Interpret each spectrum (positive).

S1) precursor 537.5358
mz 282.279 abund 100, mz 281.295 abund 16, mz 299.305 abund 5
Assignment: [M+H]+ of C34H68N2O2; a weak lead is N-[2-(hexadecanoylamino)ethyl]hexadecanamide, CCCCCCCCCCCCCCCC(=O)NCCNC(=O)CCCCCCCCCCCCCCC or something close to it. It comes off at 16.3 min.
Assigned peaks: 282.279 C18H36NO+; 299.305 C18H39N2O+
Structure candidates for C34H68N2O2 [M+H]+, most likely first: N-[2-(hexadecanoylamino)ethyl]hexadecanamide, CCCCCCCCCCCCCCCC(=O)NCCNC(=O)CCCCCCCCCCCCCCC 0.56; 2-hexyl-N-[2-(2-hexyldecanoylamino)ethyl]decanamide, CCCCCCCCC(CCCCCC)C(=O)NCCNC(=O)C(CCCCCC)CCCCCCCC 0.04; none of these 0.40

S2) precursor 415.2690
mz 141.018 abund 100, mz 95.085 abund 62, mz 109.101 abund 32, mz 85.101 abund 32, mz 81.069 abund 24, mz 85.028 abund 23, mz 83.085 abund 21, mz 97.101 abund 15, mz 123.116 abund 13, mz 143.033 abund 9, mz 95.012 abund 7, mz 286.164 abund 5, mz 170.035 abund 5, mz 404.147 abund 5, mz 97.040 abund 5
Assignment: Likely Ascorbyl palmitate, CCCCCCCCCCCCCCCC(=O)OCC(O)C1OC(=O)C(O)=C1O or a close isomer (C22H38O7, [M+H]+). It comes off at 16.3 min.
Assigned peaks: 81.069 C6H9+; 83.085 C6H11+; 85.028 C4H5O2+; 85.101 C6H13+; 95.012 C5H3O2+; 95.085 C7H11+; 97.101 C7H13+; 109.101 C8H13+; 123.116 C9H15+; 141.018 C6H5O4+; 143.033 C6H7O4+
Structure candidates for C22H38O7 [M+H]+, most likely first: Ascorbyl palmitate, CCCCCCCCCCCCCCCC(=O)OCC(O)C1OC(=O)C(O)=C1O 0.72; CCCCCCCCCCCCCCCC(=O)OC1=C(O)C(=O)OC1C(O)CO 0.09; CCCCCCCCCCCCCCCC(=O)OC(CO)C1OC(=O)C(O)=C1O 0.09; none of these 0.10

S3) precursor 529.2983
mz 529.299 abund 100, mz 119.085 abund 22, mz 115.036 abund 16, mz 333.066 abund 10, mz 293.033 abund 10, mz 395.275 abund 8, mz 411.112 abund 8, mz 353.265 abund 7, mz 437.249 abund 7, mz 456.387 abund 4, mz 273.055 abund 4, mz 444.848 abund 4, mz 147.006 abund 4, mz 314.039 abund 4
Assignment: Likely formula C25H46O10 ([M+Na]+, ion C25H46NaO10+). This scan alone may not settle the call. It comes off at 16.3 min.
Assigned peaks: 115.036 C3H8NaO3+; 119.085 C9H11+; 353.265 C19H38NaO4+; 395.275 C21H40NaO5+; 437.249 C22H38NaO7+; 529.299 C25H46NaO10+ precursor

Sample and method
Species: Sorghum bicolor
MS platform: Orbitrap Fusion
Study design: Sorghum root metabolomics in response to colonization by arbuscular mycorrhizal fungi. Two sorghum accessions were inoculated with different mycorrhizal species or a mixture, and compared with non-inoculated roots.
Sample: method: HSS T3 reversed-phase LC, positive ESI, Orbitrap Fusion; strain: accession PI29; material: root
Project: Sorghum Root Metabolomics
Keywords: Sorghum, root, plant
